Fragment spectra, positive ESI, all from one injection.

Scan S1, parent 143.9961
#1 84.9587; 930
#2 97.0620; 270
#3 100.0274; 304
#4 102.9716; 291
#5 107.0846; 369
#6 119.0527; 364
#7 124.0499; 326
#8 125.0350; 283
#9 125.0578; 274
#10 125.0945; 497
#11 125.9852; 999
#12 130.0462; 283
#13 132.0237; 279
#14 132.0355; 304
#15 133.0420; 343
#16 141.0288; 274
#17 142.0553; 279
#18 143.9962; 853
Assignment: Losses from the precursor: H2O to 125.9852. No formula scored well. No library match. Eluted at 0.8 min.

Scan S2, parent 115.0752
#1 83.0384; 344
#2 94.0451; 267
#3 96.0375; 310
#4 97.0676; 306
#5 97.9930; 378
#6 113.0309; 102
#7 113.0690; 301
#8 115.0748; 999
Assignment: Ion C6H11O2+, likely [M+H]+ of C6H10O2; structure open. Eluted at 1.1 min.

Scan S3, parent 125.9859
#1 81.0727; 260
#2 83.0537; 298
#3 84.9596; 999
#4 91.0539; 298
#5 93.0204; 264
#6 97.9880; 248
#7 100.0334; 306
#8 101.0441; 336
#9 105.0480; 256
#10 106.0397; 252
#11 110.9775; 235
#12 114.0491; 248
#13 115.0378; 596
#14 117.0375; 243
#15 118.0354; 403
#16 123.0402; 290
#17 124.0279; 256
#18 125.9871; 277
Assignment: No formula scored well. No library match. Eluted at 1.2 min.

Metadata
Listed for the study as a whole: Homo sapiens, environmental samples
Mass spectrometer: maXis
Preparation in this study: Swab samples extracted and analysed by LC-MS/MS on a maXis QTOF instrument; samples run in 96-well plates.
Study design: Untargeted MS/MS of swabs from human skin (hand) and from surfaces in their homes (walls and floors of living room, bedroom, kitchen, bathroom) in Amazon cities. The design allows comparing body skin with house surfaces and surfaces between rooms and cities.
This injection: material: house wall surface
Title: Amazon skin and environmental samples
Accession: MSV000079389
